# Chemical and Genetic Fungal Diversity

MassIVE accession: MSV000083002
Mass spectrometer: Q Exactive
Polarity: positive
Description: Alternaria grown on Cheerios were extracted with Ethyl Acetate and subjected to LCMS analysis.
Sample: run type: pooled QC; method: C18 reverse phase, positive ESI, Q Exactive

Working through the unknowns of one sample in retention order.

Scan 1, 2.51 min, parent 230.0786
59.0493 (15, C3H7O+), 86.0962 (58), 88.0755 (17, C4H10NO+), 109.0282 (24, C6H5O2+), 109.1009 (18, C8H13+), 133.0645 (20, C9H9O+ (C2H4NNaO2 lost)), 135.0441 (15, C8H7O2+ (C3H6NNaO lost)), 137.0234 (15, C7H5O3+ (C4H8NNa lost)), 169.9944 (47), 170.1170 (15), 181.0853 (22, C10H13O3+ (CNNa lost)), 193.0861 (15, C11H13O3+ (NNa lost)), 211.0968 (15), 230.0778 (100, precursor)
Result: Ion C11H13NNaO3+, likely [M+Na]+ of C11H13NO3; structure open. This scan alone may not settle the call.

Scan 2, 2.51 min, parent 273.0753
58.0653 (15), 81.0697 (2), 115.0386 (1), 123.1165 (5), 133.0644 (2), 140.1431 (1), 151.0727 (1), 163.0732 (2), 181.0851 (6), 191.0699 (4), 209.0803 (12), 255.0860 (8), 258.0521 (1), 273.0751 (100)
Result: Ion C15H13O5+, likely [M+H]+ of C15H12O5; structure open.

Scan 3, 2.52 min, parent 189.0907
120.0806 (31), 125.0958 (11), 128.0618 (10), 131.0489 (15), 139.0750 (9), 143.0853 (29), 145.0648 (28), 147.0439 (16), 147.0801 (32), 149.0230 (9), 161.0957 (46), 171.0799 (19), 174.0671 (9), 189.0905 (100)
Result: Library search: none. No formula scored well. Precursor loses H2O to 171.0799, CO to 161.0957, C2H2O to 147.0801, CH2O2 to 143.0853. Small ions: 143.0853 C11H11+, 125.0958 C8H13O+, 120.0806 C8H10N+.

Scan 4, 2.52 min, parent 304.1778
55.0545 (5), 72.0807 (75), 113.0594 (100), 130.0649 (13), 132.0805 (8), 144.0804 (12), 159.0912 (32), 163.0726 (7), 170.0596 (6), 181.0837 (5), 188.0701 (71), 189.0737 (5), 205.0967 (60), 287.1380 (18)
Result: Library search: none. No formula scored well. Small ions: 159.0912 C10H11N2+, 144.0804 C10H10N+, 132.0805 C9H10N+, 130.0649 C9H8N+, 113.0594 C6H9O2+, 72.0807 C4H10N+, 55.0545 C4H7+.

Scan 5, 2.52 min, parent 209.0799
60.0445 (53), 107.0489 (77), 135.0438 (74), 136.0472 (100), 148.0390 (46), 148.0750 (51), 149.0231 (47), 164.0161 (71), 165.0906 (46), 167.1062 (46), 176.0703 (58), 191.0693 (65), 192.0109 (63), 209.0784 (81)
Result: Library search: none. No formula scored well. Precursor loses H2O to 191.0693, CO2 to 165.0906. Small ions: 107.0489 C7H7O+, 60.0445 C2H6NO+.

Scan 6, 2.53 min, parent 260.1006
125.0594 (1, C7H9O2+), 153.0543 (8, C8H9O3+), 154.0577 (1), 177.0546 (2, C10H9O3+ (CH6N3Na lost)), 177.0906 (2), 205.0854 (2), 214.0851 (1), 216.0742 (5, C9H11N3NaO2+ (C2H4O lost)), 216.1014 (1), 219.0630 (2), 231.0648 (3), 242.0897 (18, C11H13N3NaO2+ (H2O lost)), 243.0649 (3), 260.1002 (100, precursor)
Result: Best ion formula, uncertain: C11H15N3NaO3+. This ion alone may not settle the call.

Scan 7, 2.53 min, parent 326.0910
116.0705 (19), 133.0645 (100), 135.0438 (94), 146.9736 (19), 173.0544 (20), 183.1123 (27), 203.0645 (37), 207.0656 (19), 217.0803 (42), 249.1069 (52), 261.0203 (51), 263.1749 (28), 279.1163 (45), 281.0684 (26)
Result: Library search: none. No formula scored well. Small ions: 116.0705 C5H10NO2+.

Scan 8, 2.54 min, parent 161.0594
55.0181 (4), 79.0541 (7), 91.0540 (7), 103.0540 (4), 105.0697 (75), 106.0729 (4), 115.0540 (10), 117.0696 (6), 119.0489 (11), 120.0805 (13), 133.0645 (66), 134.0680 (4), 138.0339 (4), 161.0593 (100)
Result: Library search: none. Formula candidates: C10H9O2+ (70% of fragment height). Assuming C10H9O2+: fragments: 133.0645 C9H9O+, 119.0489 C8H7O+, 117.0696 C9H9+, 115.0540 C9H7+, 105.0697 C8H9+, 103.0540 C8H7+, 91.0540 C7H7+, 79.0541 C6H7+, 55.0181 C3H3O+. Precursor loses CO to 133.0645, C2H2O to 119.0489, CH2O2 to 115.0540.

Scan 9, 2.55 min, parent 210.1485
69.0698 (6, C5H9+), 125.0958 (13, C8H13O+ (C4H7NO lost)), 131.0853 (7, C10H11+ (C2H9NO2 lost)), 133.0757 (7), 149.0959 (7, C10H13O+ (C2H7NO lost)), 150.0541 (6), 151.0863 (6), 163.1227 (6), 164.0160 (13), 167.1062 (60, C10H15O2+ (C2H5N lost)), 182.0266 (7), 192.0111 (11), 192.0646 (18), 210.1484 (100, precursor)
Result: The ion is C12H20NO2+. This scan alone may not settle the call.

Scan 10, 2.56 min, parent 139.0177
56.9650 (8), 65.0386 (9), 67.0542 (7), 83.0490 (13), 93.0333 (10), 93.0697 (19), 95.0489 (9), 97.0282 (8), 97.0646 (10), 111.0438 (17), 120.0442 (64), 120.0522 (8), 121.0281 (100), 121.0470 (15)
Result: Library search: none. No formula scored well. Small ions: 65.0386 C5H5+.

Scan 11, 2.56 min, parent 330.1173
72.0807 (25), 81.0334 (48, C5H5O+), 86.0962 (55), 109.0282 (17, C6H5O2+), 114.0912 (36), 127.0387 (16, C6H7O3+), 136.0755 (100), 141.0544 (44, C7H9O3+), 142.0861 (35), 155.0335 (21, C7H7O4+), 159.0648 (24, C7H11O4+), 185.1644 (46), 213.1593 (23), 227.1746 (17)
Result: The ion is C14H20NO8+. This scan alone may not settle the call.

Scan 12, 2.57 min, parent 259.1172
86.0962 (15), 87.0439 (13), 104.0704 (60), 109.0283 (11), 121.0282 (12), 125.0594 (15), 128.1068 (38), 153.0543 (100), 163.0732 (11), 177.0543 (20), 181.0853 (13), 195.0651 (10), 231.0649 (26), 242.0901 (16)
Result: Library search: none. No formula scored well. Precursor loses NH3 to 242.0901. Small ions: 153.0543 C8H9O3+, 128.1068 C7H14NO+, 125.0594 C7H9O2+, 109.0283 C6H5O2+, 104.0704 C4H10NO2+, 87.0439 C4H7O2+, 86.0962 C5H12N+.

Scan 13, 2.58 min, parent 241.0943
58.0653 (8, C3H8N+), 69.0698 (8, C5H9+), 85.0646 (12, C5H9O+), 97.0646 (6, C6H9O+), 114.0911 (22, C6H12NO+), 115.0752 (10, C6H11O2+), 139.0387 (6, C8H6NNa+•), 163.0749 (9, C10H11O2+ (C2H3N2Na lost)), 180.1015 (16), 181.0857 (17, C11H12NNa+•), 182.0443 (6, C9H7N2NaO+•), 198.1122 (17), 199.1153 (14), 241.0940 (100, precursor)
Result: Ion C12H14N2NaO2+, likely [M+Na]+ of C12H14N2O2; structure open. This ion alone may not settle the call.

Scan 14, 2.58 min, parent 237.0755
55.0181 (10, C3H3O+), 69.0334 (15, C4H5O+), 95.0490 (13, C6H7O+), 99.0074 (15, C4H3O3+), 111.0438 (17, C6H7O2+), 137.0595 (24, C8H9O2+), 139.0387 (11, C7H7O3+ (C5H6O2 lost)), 147.0437 (9, C9H7O2+ (C3H6O3 lost)), 149.0231 (16, C8H5O3+ (C4H8O2 lost)), 193.0492 (17, C10H9O4+ (C2H4O lost)), 195.0286 (12, C9H7O5+ (C3H6 lost)), 207.0648 (15, C11H11O4+ (CH2O lost)), 220.1082 (30), 237.0751 (100, precursor)
Result: Ion C12H13O5+, likely [M+H]+ of C12H12O5; structure open.
Candidates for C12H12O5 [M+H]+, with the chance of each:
Radicinin, CC=Cc1cc2c(c(=O)o1)C(=O)C(O)C(C)O2 22%
none of these 78%

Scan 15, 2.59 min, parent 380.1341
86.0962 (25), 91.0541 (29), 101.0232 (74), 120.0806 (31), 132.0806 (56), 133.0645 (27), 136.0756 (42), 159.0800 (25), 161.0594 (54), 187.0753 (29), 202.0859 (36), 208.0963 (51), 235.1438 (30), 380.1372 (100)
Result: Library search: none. Formula candidates: C18H22NO8+ (87% of fragment height). Small ions: 136.0756 C8H10NO+, 132.0806 C9H10N+, 120.0806 C8H10N+, 101.0232 C4H5O3+, 91.0541 C7H7+, 86.0962 C5H12N+.

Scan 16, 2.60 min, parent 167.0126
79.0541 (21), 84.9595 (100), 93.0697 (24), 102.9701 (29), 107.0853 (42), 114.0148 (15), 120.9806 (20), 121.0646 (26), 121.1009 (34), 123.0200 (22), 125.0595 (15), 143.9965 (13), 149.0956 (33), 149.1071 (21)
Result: Likely inorganic or metal-containing ion. This scan alone may not settle the call.

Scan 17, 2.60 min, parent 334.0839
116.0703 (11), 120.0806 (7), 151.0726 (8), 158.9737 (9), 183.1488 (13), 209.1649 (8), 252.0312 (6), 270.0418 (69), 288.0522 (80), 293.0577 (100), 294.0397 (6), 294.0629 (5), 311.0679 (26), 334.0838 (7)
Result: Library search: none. No formula scored well. Small ions: 120.0806 C8H10N+, 116.0703 C5H10NO2+.

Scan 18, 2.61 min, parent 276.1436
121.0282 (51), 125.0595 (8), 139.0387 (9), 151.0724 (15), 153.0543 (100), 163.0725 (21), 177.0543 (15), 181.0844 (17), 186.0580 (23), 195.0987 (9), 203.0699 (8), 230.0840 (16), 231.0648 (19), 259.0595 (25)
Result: Ion C12H22NO6+, likely [M+NH4]+ of C12H18O6; structure open. Some main peaks are unassigned, so the spectrum may be mixed.

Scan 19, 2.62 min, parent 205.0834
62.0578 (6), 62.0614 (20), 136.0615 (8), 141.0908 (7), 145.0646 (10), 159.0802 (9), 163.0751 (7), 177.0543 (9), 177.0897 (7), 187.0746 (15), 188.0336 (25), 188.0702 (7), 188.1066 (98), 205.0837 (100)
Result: Best ion formula, uncertain: C10H14NaO3+. This scan alone may not settle the call.

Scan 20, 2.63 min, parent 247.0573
62.9818 (1), 86.0599 (1), 86.0963 (5), 87.0995 (3), 106.0860 (10), 191.0702 (2), 203.0674 (100, C10H12NaO3+ (CO2 lost)), 204.0708 (5), 205.0832 (4), 219.0647 (1), 247.0577 (17, precursor)
Result: Best ion formula, uncertain: C11H12NaO5+.

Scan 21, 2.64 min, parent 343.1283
70.0651 (1, C4H8N+), 86.0962 (12, C5H12N+), 87.0994 (1), 116.0704 (7, C5H10NO2+), 197.0802 (1, C10H13O4+), 199.1802 (5), 200.1836 (1), 213.0665 (7), 227.1746 (2), 241.0612 (1, C13H9N2O3+), 269.0562 (2, C14H9N2O4+ (C4H10O lost)), 325.1182 (4, C18H17N2O4+ (H2O lost)), 326.1222 (1), 343.1279 (100, precursor)
Result: Ion C18H19N2O5+, likely [M+H]+ of C18H18N2O5; structure open. This scan alone may not settle the call.

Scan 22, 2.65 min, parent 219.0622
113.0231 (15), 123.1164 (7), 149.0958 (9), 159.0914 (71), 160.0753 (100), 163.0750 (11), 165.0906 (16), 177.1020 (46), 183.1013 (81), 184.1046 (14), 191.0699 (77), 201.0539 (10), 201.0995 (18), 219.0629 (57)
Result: Best ion formula, uncertain: C10H12NaO4+. Some main peaks are unassigned, so the spectrum may be mixed.

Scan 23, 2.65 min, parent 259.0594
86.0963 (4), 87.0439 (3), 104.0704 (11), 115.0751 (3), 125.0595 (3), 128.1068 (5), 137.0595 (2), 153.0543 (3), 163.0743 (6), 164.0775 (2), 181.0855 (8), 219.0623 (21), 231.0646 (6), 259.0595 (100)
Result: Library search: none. No formula scored well. Precursor loses CO to 231.0646. Small ions: 153.0543 C8H9O3+, 125.0595 C7H9O2+, 115.0751 C6H11O2+, 104.0704 C4H10NO2+, 87.0439 C4H7O2+.

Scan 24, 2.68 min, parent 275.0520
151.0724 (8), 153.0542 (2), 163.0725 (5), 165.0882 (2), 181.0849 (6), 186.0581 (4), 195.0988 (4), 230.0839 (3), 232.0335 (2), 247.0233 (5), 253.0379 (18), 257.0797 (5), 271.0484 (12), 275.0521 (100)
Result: The ion is C12H12NaO6+. This scan alone may not settle the call.

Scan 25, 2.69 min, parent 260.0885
86.0962 (2), 104.0704 (2), 115.0752 (2), 125.0595 (2), 128.1068 (2), 163.0747 (3), 177.0907 (3), 181.0854 (4), 205.0855 (3), 217.0847 (2), 219.0624 (100, C10H12NaO4+ (C2H3N lost)), 220.0658 (5), 231.0647 (3), 242.0844 (2)
Result: Best ion formula, uncertain: C12H15NNaO4+. This scan alone may not settle the call.
Candidates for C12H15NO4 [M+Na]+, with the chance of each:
Ethopabate, CCOc1cc(NC(C)=O)ccc1C(=O)OC 18%
none of these 82%

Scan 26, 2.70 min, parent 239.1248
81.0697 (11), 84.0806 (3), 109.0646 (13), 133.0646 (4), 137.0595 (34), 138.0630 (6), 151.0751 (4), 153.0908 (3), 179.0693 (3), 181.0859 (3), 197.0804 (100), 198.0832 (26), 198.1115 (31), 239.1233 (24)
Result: The ion is C11H20NaO4+. This ion alone may not settle the call. Some main peaks are unassigned, so the spectrum may be mixed.

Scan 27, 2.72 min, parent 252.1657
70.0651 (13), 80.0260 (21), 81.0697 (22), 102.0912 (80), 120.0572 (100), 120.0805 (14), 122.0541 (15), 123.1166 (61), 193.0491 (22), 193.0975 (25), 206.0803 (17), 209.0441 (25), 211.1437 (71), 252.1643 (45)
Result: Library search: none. No formula scored well.

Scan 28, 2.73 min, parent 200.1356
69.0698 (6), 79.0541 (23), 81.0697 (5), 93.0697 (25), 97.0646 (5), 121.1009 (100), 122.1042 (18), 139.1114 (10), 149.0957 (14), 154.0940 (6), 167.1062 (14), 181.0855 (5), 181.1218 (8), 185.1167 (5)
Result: Ion C11H19O3+, likely [M+H]+ of C11H18O3; structure open. The selected precursor is its M+1 isotope peak.

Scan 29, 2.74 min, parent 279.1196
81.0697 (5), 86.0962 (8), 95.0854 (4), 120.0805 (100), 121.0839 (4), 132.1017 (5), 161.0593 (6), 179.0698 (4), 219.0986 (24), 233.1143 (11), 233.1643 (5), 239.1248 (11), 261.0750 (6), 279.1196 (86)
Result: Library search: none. No formula scored well. Precursor loses CH2O2 to 233.1143, C2H4O2 to 219.0986. Small ions: 120.0805 C8H10N+, 86.0962 C5H12N+, 81.0697 C6H9+.
